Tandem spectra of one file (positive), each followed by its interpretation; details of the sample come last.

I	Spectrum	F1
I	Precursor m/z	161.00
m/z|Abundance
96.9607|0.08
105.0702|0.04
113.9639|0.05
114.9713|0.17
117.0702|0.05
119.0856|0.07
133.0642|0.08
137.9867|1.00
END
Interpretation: Likely inorganic or metal-containing ion. tR 249 s.

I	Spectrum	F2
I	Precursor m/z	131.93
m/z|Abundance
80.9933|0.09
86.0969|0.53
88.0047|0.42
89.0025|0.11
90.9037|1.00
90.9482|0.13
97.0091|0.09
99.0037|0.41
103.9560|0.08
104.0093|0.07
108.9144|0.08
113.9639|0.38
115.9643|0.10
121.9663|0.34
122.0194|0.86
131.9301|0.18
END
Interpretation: Probably not a sample metabolite as such: iron adduct ion, FeC2H3NCl+. tR 252 s.

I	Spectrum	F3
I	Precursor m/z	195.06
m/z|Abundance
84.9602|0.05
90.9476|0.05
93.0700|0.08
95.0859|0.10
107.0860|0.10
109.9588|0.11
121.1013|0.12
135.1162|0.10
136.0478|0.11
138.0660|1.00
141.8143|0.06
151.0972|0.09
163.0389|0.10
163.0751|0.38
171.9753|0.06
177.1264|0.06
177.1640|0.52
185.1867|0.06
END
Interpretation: By mass alone: 107.0860 C8H11+, 95.0859 C7H11+, 93.0700 C7H9+. tR 254 s.

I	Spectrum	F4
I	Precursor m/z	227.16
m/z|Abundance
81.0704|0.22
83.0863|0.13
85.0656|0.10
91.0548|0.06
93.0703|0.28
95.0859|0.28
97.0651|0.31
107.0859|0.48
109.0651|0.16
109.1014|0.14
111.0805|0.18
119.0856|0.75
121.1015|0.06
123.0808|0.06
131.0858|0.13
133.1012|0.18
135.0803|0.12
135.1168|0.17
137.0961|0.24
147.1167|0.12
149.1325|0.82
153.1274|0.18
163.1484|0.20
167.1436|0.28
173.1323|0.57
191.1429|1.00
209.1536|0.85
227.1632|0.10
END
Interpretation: By mass alone: 95.0859 C7H11+, 93.0703 C7H9+, 83.0863 C6H11+, 81.0704 C6H9+. tR 255 s.

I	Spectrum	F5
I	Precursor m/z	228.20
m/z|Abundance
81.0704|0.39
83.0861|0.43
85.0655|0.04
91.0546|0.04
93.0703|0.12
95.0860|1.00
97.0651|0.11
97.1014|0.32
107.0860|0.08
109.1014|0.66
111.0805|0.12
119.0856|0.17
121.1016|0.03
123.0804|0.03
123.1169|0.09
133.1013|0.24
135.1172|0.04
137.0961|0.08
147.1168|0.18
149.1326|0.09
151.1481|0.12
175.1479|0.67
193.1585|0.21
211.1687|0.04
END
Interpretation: Not annotated. tR 261 s.

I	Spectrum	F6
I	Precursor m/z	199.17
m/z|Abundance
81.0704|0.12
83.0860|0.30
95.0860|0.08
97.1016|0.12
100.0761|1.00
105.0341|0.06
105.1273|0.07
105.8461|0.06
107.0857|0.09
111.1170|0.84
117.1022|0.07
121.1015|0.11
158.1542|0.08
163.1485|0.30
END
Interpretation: By mass alone: 158.1542 C9H20NO+, 111.1170 C8H15+, 97.1016 C7H13+, 95.0860 C7H11+, 83.0860 C6H11+, 81.0704 C6H9+. tR 263 s.

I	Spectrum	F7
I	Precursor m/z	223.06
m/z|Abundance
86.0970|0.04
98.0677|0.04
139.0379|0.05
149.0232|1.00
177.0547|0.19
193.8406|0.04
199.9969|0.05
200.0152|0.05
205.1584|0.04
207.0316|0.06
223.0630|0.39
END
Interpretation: Unassigned. tR 264 s.

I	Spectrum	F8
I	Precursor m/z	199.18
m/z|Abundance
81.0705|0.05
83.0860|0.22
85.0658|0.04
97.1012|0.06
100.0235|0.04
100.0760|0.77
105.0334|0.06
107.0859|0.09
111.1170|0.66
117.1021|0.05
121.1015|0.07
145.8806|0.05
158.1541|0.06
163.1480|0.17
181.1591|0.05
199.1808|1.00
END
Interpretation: By mass alone: 158.1541 C9H20NO+, 117.1021 C5H13N2O+, 111.1170 C8H15+, 100.0760 C5H10NO+, 97.1012 C7H13+, 83.0860 C6H11+, 81.0705 C6H9+. tR 265 s.

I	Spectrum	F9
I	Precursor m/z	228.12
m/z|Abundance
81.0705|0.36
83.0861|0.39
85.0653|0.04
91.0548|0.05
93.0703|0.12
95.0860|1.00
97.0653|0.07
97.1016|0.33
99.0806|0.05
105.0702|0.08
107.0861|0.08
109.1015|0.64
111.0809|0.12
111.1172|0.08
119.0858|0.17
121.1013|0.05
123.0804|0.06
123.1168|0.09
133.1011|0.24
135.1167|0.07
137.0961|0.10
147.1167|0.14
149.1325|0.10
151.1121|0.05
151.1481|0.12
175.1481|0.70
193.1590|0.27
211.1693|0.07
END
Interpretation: By mass alone: 151.1121 C10H15O+, 97.1016 C7H13+, 83.0861 C6H11+. tR 268 s.

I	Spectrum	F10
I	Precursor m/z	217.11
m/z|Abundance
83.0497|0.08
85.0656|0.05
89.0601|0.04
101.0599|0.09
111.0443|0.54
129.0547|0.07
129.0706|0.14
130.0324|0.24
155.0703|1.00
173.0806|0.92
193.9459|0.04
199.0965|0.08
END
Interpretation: By mass alone: 83.0497 C5H7O+. tR 270 s.

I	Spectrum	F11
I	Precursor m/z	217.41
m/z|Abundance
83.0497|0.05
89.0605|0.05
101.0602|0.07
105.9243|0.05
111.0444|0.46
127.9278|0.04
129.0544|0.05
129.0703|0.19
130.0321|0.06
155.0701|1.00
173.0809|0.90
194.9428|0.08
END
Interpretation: Unknown. tR 274 s.

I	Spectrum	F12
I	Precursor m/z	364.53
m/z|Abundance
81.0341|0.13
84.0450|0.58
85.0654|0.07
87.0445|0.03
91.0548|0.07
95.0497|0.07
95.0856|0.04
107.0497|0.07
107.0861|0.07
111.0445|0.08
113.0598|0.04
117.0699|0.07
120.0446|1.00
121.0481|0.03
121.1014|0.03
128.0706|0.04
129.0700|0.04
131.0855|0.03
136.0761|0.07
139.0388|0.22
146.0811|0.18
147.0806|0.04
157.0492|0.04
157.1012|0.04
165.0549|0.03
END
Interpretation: By mass alone: 146.0811 C6H12NO3+, 136.0761 C8H10NO+, 117.0699 C9H9+, 111.0445 C6H7O2+, 107.0861 C8H11+, 107.0497 C7H7O+, 95.0497 C6H7O+, 91.0548 C7H7+, 85.0654 C5H9O+, 84.0450 C4H6NO+, 81.0341 C5H5O+. tR 278 s.

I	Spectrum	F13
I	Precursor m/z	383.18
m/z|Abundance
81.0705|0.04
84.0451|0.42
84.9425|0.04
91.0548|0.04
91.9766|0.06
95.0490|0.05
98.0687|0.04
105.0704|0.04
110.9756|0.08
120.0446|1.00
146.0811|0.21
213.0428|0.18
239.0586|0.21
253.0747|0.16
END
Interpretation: By mass alone: 146.0811 C6H12NO3+, 84.0451 C4H6NO+. tR 279 s.

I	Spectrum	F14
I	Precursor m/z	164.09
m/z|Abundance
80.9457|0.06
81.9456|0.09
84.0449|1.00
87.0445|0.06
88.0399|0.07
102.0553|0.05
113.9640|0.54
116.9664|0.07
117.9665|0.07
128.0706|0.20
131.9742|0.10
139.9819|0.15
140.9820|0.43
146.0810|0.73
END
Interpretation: By mass alone: 146.0810 C6H12NO3+, 88.0399 C3H6NO2+. tR 283 s.

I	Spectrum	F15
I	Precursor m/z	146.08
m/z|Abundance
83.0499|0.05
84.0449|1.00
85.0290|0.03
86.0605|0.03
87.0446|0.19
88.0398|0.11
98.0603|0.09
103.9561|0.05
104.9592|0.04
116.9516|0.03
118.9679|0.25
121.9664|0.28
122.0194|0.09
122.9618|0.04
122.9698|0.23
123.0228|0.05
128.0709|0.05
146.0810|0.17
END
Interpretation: By mass alone: 98.0603 C5H8NO+, 88.0398 C3H6NO2+, 87.0446 C4H7O2+, 84.0449 C4H6NO+, 83.0499 C5H7O+. tR 288 s.

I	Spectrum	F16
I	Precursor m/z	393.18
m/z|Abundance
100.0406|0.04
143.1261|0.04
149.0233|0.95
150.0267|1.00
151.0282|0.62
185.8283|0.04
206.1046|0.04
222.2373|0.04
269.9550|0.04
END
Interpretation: Not annotated. tR 290 s.

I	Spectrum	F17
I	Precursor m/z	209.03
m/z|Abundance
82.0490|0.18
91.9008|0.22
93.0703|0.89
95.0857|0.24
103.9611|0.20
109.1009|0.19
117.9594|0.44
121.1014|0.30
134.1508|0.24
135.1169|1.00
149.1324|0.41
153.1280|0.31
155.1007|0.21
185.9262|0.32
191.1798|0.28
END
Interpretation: No annotation. tR 295 s.

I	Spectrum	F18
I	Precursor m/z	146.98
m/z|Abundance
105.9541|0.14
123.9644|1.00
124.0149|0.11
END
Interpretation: Likely inorganic or metal-containing ion. tR 296 s.

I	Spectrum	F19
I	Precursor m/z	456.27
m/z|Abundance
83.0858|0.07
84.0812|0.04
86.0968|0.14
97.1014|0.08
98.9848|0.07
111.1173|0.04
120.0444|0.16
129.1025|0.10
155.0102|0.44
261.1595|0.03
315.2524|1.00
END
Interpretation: By mass alone: 129.1025 C6H13N2O+, 97.1014 C7H13+, 86.0968 C5H12N+, 83.0858 C6H11+. tR 298 s.

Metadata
Sample origin: Streptomyces albus
Mass spectrometer: Q Exactive
Preparation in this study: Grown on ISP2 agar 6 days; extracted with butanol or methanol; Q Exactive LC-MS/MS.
Strain: J1074
Time: 6 days
Medium: ISP2 agar
Data set: Streptomyces albus J1074
